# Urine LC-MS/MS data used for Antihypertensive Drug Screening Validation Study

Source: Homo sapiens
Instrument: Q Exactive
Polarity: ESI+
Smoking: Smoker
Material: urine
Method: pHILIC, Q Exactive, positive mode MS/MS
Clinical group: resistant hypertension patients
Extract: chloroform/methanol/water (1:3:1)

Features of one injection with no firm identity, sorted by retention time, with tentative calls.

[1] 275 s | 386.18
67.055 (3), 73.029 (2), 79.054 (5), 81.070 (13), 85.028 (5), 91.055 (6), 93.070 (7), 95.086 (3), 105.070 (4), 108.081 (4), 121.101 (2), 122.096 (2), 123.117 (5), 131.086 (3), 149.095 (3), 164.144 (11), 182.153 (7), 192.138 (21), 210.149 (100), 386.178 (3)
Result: Fragments with one fitting formula: 164.144 C11H18N+, 93.070 C7H9+, 91.055 C7H7+, 85.028 C4H5O2+, 81.070 C6H9+.

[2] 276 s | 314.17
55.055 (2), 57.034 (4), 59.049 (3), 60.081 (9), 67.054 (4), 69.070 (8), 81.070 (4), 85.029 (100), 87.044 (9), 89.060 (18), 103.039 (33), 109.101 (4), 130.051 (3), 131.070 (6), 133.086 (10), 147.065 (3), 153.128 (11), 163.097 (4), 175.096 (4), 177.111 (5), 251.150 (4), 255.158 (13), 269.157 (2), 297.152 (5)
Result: Fragments with one fitting formula: 153.128 C10H17O+, 133.086 C6H13O3+, 131.070 C6H11O3+, 103.039 C4H7O3+, 89.060 C4H9O2+, 87.044 C4H7O2+, 85.029 C4H5O2+, 69.070 C5H9+, 60.081 C3H10N+.

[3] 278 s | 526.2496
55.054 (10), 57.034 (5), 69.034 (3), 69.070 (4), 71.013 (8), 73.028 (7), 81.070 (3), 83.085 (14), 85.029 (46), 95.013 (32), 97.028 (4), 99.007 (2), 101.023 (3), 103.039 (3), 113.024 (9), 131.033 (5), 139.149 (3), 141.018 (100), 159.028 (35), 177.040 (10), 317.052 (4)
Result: Fragments with one fitting formula: 113.024 C5H5O3+, 95.013 C5H3O2+, 85.029 C4H5O2+, 83.085 C6H11+, 73.028 C3H5O2+, 71.013 C3H3O2+, 55.054 C4H7+.
